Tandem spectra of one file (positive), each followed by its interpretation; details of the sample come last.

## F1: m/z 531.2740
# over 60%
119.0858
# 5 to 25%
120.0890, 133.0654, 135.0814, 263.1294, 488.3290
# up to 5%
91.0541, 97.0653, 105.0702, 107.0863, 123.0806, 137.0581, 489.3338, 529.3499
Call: Small ions: 135.0814 C9H11O+, 119.0858 C9H11+. No formula scored well. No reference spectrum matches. RT = 274 s

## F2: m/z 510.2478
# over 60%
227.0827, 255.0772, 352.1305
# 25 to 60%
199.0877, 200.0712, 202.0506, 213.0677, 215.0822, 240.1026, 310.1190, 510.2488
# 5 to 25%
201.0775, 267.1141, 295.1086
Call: Best ion formula, uncertain: C29H36NO7+. This scan alone may not settle the call. Some main peaks are unassigned, so the spectrum may be mixed. RT = 275 s

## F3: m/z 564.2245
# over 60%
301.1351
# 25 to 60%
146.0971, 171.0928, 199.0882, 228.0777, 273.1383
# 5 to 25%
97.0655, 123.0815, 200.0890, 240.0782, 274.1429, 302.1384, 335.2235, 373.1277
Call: Small ions: 171.0928 C11H11N2+, 146.0971 C10H12N+, 97.0655 C6H9O+. No formula scored well. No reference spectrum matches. RT = 275 s

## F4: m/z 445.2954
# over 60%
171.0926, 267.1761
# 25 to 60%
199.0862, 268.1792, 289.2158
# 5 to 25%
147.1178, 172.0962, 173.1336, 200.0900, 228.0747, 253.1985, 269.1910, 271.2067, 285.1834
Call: Best ion formula, uncertain: C27H41O5+. RT = 276 s

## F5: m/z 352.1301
# over 60%
199.0871 [C12H11N2O+], 227.0826 [C13H11N2O2+]
# 25 to 60%
255.0769 [C14H11N2O3+ loss of C5H7NO]
# 5 to 25%
70.0660 [C4H8N+], 81.0704 [C6H9+], 123.0812, 169.0972, 184.0627, 196.1115, 200.0733, 211.0893, 228.0826 [C17H10N+], 256.0833, 352.1288 [C19H18N3O4+ (precursor)]
Call: Best ion formula, uncertain: C19H18N3O4+. RT = 278 s

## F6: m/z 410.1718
# over 60%
202.0503 [C11H8NO3+]
# 25 to 60%
148.0397 [C8H6NO2+]
# 5 to 25%
105.0338 [C7H5O+], 119.0868 [C9H11+], 121.1017 [C9H13+], 123.0801, 213.0702 [C17H9+], 219.1001 [C11H13N3O2+•], 231.0764 [C12H11N2O3+], 240.1046, 241.0671, 259.0707, 310.1174, 391.2917
Call: Best ion formula, uncertain: C22H24N3O5+. RT = 278 s

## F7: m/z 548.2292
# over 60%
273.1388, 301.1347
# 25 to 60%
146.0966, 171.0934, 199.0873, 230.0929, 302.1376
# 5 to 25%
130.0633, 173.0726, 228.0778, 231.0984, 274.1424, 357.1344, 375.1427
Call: Small ions: 146.0966 C10H12N+. No formula scored well. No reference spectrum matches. RT = 279 s

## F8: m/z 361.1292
# over 60%
223.0607 [C11H11O5+]
# 5 to 25%
165.0549 [C9H9O3+], 224.0645
# up to 5%
195.0647, 269.0819, 271.0618 [C15H11O5+ loss of C4H10O2]
Call: C19H21O7+; most likely C19H20O7 as [M+H]+. No structure assigned. RT = 279 s

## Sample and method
Listed for the study as a whole: Acremonium antarcticum, Acremonium blochii, Acremonium furcatum, Acremonium persicinum
Mass spectrometer: impact HD
Preparation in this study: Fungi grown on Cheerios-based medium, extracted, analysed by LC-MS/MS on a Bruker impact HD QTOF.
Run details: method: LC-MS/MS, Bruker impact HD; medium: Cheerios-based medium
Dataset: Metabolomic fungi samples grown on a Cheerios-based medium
